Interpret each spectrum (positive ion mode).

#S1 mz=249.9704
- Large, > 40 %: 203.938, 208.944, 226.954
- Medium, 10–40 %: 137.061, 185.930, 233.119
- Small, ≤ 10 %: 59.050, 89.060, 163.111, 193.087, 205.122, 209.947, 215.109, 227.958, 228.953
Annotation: Likely inorganic or metal-containing ion. tR 155 s.

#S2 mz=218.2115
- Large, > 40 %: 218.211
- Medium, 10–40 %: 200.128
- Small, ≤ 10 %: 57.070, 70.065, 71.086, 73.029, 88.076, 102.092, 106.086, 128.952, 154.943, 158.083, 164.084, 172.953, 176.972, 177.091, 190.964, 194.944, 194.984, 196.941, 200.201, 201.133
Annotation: Tentative composition C12H28NO2+. This scan alone may not settle the call. tR 156 s.

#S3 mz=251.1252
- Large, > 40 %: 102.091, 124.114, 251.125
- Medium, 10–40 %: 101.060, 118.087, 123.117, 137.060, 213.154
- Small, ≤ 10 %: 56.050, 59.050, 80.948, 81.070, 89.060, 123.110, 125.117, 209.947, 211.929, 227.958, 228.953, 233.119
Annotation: Tentative composition C12H20NaO4+. This spectrum alone may not be enough to confirm it. Much of the strong signal is not assigned to this ion. tR 156 s.

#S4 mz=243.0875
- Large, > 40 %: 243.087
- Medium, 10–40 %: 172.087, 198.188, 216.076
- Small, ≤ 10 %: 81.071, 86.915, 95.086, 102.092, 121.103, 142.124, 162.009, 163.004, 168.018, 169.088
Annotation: lumichrome, Cc1cc2nc3[nH]c(=O)[nH]c(=O)c3nc2cc1C; C12H10N4O2, [M+H]+. No standard was run. tR 157 s.

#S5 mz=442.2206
- Large, > 40 %: 102.091 [C5H12NO+], 104.107 [C5H14NO+], 184.073 [C5H15NO4P+]
- Medium, 10–40 %: 86.097 [C5H12N+], 442.225
- Small, ≤ 10 %: 105.111, 125.001, 128.108, 424.214
Annotation: A weak lead: LPC 10:1;O2, C18H36NO9P, [M+H]+. tR 158 s.

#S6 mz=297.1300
- Large, > 40 %: 133.065 [C9H9O+ loss of C4H13NaO5], 232.928
- Medium, 10–40 %: 250.939, 256.266
- Small, ≤ 10 %: 57.071 [C4H9+], 95.086 [C7H11+], 134.070, 176.941, 214.920, 255.913, 271.146
Annotation: Ion C13H22NaO6+, likely [M+Na]+ of C13H22O6; structure open. This ion alone may not settle the call. tR 159 s.

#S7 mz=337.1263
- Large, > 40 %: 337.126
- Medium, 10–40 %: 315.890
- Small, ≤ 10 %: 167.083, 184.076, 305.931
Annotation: Ion formula C15H22NaO7+; adduct and structure open. This ion alone may not settle the call. tR 160 s.

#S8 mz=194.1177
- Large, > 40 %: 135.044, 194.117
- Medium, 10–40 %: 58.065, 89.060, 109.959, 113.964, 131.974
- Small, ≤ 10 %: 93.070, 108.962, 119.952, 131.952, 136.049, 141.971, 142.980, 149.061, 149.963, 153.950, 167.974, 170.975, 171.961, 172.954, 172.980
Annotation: Tentative composition C11H16NO2+. tR 160 s.

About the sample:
Species: Homo sapiens
Instrument: Q Exactive
Study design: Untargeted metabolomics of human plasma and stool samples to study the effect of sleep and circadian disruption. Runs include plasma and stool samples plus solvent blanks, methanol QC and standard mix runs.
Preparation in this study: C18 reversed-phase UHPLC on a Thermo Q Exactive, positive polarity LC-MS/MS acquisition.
Material: blood plasma
Method: C18 RP-UHPLC, positive mode, Q Exactive
Title: ONR HumanStudy
